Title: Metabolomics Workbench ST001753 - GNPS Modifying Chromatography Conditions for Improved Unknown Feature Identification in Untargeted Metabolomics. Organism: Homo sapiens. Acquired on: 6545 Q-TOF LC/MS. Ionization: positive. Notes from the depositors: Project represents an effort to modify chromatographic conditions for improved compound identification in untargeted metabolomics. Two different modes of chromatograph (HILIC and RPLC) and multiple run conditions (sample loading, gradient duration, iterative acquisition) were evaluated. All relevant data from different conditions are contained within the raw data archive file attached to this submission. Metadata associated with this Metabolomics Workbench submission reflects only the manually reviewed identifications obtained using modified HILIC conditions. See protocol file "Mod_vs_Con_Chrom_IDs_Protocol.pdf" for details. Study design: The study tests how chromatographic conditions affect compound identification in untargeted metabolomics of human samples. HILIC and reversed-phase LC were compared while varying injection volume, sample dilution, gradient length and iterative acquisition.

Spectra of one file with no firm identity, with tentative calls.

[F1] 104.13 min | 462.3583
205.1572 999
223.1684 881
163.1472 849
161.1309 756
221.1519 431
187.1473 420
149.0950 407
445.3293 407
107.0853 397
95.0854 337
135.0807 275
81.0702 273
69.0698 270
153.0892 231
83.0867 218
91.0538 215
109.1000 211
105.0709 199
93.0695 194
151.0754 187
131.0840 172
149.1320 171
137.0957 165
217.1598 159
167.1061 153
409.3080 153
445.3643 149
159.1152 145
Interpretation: Ion formula probably C28H48NO4+. Estimated probability 0.88.
Assigned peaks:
69.0698 C5H9+
81.0702 C6H9+
91.0538 C7H7+
93.0695 C7H9+
95.0854 C7H11+
107.0853 C8H11+
109.1000 C8H13+
135.0807 C9H11O+
137.0957 C9H13O+
149.0950 C10H13O+
149.1320 C11H17+
151.0754 C9H11O2+
163.1472 C12H19+
167.1061 C10H15O2+
187.1473 C14H19+
223.1684 C14H23O2+
409.3080 C28H41O2+
445.3293 C28H45O4+

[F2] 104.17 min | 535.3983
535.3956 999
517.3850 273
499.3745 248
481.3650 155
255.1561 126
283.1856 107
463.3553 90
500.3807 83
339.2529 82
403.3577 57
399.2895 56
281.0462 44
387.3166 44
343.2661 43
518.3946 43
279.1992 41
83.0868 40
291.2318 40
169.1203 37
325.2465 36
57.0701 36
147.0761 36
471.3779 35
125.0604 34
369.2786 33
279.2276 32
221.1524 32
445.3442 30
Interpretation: Ion formula probably C32H55O6+. Estimated probability 0.52.
Assigned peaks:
57.0701 C4H9+
125.0604 C7H9O2+
221.1524 C14H21O2+
291.2318 C19H31O2+
339.2529 C20H35O4+
403.3577 C27H47O2+
445.3442 C32H45O+
463.3553 C32H47O2+
481.3650 C32H49O3+
499.3745 C32H51O4+
517.3850 C32H53O5+
518.3946 C32H54O5+•
535.3956 C32H55O6+ (precursor)

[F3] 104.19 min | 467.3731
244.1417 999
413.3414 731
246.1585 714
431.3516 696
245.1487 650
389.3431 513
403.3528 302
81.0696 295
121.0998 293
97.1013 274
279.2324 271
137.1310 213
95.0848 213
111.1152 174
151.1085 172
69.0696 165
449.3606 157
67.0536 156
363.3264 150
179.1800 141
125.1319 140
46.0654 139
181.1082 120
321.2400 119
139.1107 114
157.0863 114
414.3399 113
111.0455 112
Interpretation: Ion formula probably C28H51O5+.

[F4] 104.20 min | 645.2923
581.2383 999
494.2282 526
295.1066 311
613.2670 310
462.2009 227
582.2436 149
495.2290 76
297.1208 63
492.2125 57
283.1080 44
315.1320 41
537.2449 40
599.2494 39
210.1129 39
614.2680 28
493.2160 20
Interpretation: Ion formula probably C35H41N4O8+. Class: Tetrapyrroles and derivatives. Estimated probability 0.62.
Assigned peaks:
283.1080 C16H15N2O3+
295.1066 C17H15N2O3+
315.1320 C17H19N2O4+
462.2009 C26H28N3O5+
492.2125 C27H30N3O6+
494.2282 C27H32N3O6+
537.2449 C31H37O8+
581.2383 C33H33N4O6+
613.2670 C34H37N4O7+

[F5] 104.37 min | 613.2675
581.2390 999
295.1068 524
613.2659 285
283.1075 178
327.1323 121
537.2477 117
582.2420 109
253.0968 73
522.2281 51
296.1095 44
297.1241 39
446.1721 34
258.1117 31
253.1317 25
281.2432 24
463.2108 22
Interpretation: Likely formula C34H36N4O7 ([M+H]+, ion C34H37N4O7+). Class: Tetrapyrroles and derivatives. Estimated probability 0.77.
Assigned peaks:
253.0968 C15H13N2O2+
283.1075 C16H15N2O3+
295.1068 C17H15N2O3+
327.1323 C18H19N2O4+
522.2281 C33H32NO5+
537.2477 C32H33N4O4+
581.2390 C33H33N4O6+
613.2659 C34H37N4O7+ (precursor)

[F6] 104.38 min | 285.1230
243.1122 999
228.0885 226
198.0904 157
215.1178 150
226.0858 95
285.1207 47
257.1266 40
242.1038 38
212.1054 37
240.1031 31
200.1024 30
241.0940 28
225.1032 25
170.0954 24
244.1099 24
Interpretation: Likely formula C16H16N2O3 ([M+H]+, ion C16H17N2O3+). Estimated probability 0.75.
Assigned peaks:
198.0904 C13H12NO+
215.1178 C13H15N2O+
226.0858 C14H12NO2+
228.0885 C13H12N2O2+•
243.1122 C14H15N2O2+
285.1207 C16H17N2O3+ (precursor)

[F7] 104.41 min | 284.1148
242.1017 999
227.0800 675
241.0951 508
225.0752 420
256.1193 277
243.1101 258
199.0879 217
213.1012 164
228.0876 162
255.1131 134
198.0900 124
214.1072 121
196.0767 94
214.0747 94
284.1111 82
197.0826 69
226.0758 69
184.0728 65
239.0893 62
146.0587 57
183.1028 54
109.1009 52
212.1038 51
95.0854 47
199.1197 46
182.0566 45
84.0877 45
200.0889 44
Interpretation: Neutral losses: CO to 256.1193. Small ions: 109.1009 C8H13+. No formula scored well. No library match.

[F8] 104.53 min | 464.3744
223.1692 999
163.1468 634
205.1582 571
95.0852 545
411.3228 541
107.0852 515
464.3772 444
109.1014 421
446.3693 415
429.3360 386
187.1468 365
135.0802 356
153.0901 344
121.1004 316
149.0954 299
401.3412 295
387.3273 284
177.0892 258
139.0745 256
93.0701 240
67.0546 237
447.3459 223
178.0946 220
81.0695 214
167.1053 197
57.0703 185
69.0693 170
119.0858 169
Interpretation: Likely formula C28H46O4 ([M+NH4]+, ion C28H50NO4+). Estimated probability 0.82.
Assigned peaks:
57.0703 C4H9+
67.0546 C5H7+
69.0693 C5H9+
81.0695 C6H9+
93.0701 C7H9+
95.0852 C7H11+
107.0852 C8H11+
109.1014 C8H13+
119.0858 C9H11+
121.1004 C9H13+
135.0802 C9H11O+
139.0745 C8H11O2+
149.0954 C10H13O+
153.0901 C9H13O2+
163.1468 C12H19+
167.1053 C10H15O2+
187.1468 C14H19+
205.1582 C14H21O+
223.1692 C14H23O2+
401.3412 C27H45O2+
411.3228 C28H43O2+
429.3360 C28H45O3+
447.3459 C28H47O4+
464.3772 C28H50NO4+ (precursor)

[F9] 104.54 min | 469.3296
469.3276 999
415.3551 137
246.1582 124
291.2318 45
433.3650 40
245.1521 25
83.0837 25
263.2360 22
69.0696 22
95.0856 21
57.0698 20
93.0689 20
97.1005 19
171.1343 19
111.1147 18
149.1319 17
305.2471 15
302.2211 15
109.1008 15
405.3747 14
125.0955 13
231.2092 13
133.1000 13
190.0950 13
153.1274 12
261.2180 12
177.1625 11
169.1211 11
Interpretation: Ion formula probably C28H46NaO4+. Another ion of the same compound would help confirm this. Estimated probability 0.88.
Assigned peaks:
57.0698 C4H9+
69.0696 C5H9+
93.0689 C7H9+
95.0856 C7H11+
97.1005 C7H13+
109.1008 C8H13+
125.0955 C8H13O+
133.1000 C10H13+
149.1319 C11H17+
153.1274 C10H17O+
169.1211 C10H17O2+
177.1625 C13H21+
231.2092 C17H27+
245.1521 C16H21O2+
261.2180 C16H30NaO+
263.2360 C18H31O+
291.2318 C19H31O2+
305.2471 C20H33O2+
469.3276 C28H46NaO4+ (precursor)

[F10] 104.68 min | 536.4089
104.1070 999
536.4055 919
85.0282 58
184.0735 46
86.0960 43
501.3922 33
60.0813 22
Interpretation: Likely the lipid LPC O-20:1 (C28H58NO6P, [M+H]+). Estimated probability 0.85.
Assigned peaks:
85.0282 C4H5O2+
86.0960 C5H12N+
104.1070 C5H14NO+
184.0735 C5H15NO4P+
536.4055 C28H59NO6P+ (precursor)

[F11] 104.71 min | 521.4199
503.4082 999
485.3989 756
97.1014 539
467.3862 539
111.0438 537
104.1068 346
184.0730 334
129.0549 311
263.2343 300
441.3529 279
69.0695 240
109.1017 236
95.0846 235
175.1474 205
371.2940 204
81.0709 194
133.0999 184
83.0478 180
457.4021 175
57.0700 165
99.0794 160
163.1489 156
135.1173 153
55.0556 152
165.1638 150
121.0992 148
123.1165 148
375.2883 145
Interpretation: Neutral losses: H2O to 503.4082, 2 H2O to 485.3989, 3 H2O to 467.3862, CH2O2 + H2O to 457.4021. Small ions: 165.1638 C12H21+, 135.1173 C10H15+, 129.0549 C6H9O3+, 123.1165 C9H15+, 111.0438 C6H7O2+, 104.1068 C5H14NO+, 97.1014 C7H13+, 95.0846 C7H11+, 69.0695 C5H9+, 57.0700 C4H9+. No formula scored well. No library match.

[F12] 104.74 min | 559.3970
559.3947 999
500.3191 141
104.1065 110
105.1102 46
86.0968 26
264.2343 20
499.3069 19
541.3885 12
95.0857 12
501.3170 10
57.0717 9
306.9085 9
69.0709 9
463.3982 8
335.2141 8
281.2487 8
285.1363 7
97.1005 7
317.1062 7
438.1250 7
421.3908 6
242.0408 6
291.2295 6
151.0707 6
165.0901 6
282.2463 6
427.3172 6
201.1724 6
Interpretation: Small ions: 104.1065 C5H14NO+, 97.1005 C7H13+, 95.0857 C7H11+, 86.0968 C5H12N+. No formula scored well. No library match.

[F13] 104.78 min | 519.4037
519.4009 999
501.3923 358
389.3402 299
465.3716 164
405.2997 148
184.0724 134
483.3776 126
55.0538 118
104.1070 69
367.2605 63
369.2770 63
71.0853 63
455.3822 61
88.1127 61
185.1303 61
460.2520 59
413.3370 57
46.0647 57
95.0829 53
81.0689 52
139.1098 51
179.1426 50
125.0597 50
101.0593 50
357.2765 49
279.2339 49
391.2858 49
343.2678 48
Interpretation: Neutral losses: H2O to 501.3923, 3 H2O to 465.3716. Small ions: 125.0597 C7H9O2+, 104.1070 C5H14NO+, 88.1127 C5H14N+, 81.0689 C6H9+, 71.0853 C5H11+, 55.0538 C4H7+, 46.0647 C2H8N+. No formula scored well. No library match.

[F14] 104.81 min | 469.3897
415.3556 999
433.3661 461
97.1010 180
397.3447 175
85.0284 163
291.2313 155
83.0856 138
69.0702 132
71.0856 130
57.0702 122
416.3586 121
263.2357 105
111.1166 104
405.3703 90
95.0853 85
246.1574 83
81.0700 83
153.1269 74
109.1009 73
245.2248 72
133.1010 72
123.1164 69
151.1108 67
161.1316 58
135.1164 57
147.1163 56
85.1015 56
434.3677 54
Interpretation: Neutral losses: 2 H2O to 433.3661, 3 H2O to 415.3556. Candidate ion formulas, none certain: C28H53O5+, score 0.77. If right, neutral C28H52O5, [M+H]+. Assuming C28H53O5+: main product ions: 433.3661 C28H49O3+, 415.3556 C28H47O2+, 405.3703 C27H49O2+, 397.3447 C28H45O+, 263.2357 C18H31O+, 245.2248 C18H29+, 161.1316 C12H17+, 153.1269 C10H17O+, 151.1108 C10H15O+, 147.1163 C11H15+, 135.1164 C10H15+, 133.1010 C10H13+, 123.1164 C9H15+, 111.1166 C8H15+, 109.1009 C8H13+, 97.1010 C7H13+, 95.0853 C7H11+, 85.1015 C6H13+, 85.0284 C4H5O2+, 83.0856 C6H11+, 81.0700 C6H9+, 71.0856 C5H11+, 69.0702 C5H9+, 57.0702 C4H9+. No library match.

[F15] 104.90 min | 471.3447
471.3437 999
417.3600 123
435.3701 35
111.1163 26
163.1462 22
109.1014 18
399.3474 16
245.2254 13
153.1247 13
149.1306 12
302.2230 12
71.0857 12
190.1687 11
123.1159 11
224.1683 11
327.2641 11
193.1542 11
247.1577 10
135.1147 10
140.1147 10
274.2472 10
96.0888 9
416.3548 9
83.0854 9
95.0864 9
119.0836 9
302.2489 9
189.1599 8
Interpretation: Composition C28H48NaO4+; not identified further. Another ion of the same compound would help confirm this.

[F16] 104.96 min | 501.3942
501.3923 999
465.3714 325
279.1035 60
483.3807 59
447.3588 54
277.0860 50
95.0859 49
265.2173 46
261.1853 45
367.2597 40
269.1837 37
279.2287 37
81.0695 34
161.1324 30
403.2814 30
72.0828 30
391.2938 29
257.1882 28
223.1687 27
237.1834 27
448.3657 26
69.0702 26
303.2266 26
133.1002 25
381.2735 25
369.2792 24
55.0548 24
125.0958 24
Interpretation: Ion formula probably C32H53O4+. Estimated probability 0.69.
Assigned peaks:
55.0548 C4H7+
69.0702 C5H9+
81.0695 C6H9+
95.0859 C7H11+
125.0958 C8H13O+
133.1002 C10H13+
161.1324 C12H17+
223.1687 C14H23O2+
237.1834 C15H25O2+
257.1882 C18H25O+
261.1853 C17H25O2+
369.2792 C25H37O2+
403.2814 C25H39O4+
465.3714 C32H49O2+
483.3807 C32H51O3+
501.3923 C32H53O4+ (precursor)

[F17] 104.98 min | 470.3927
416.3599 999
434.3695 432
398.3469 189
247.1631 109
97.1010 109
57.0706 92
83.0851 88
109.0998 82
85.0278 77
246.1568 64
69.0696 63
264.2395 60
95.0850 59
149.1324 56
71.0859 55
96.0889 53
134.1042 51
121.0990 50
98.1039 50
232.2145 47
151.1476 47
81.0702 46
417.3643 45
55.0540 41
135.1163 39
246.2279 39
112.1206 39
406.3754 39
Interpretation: Neutral losses: 2 H2O to 434.3695, 3 H2O to 416.3599. Small ions: 149.1324 C11H17+, 97.1010 C7H13+, 95.0850 C7H11+, 85.0278 C4H5O2+, 83.0851 C6H11+, 71.0859 C5H11+, 69.0696 C5H9+, 57.0706 C4H9+. No formula scored well. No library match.

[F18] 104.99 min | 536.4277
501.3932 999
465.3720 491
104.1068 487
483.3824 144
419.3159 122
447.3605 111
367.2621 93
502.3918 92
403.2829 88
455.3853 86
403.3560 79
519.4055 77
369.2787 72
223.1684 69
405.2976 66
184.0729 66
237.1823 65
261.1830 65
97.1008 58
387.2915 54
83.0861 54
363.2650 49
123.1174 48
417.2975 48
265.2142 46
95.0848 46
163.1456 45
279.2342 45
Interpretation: Small ions: 104.1068 C5H14NO+, 97.1008 C7H13+, 83.0861 C6H11+. No formula scored well. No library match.

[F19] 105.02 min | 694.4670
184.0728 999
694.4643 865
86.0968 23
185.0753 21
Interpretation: Likely the lipid PC 27:1;O2 (C35H68NO10P, [M+H]+). Estimated probability 0.83.
Assigned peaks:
184.0728 C5H15NO4P+
694.4643 C35H69NO10P+ (precursor)
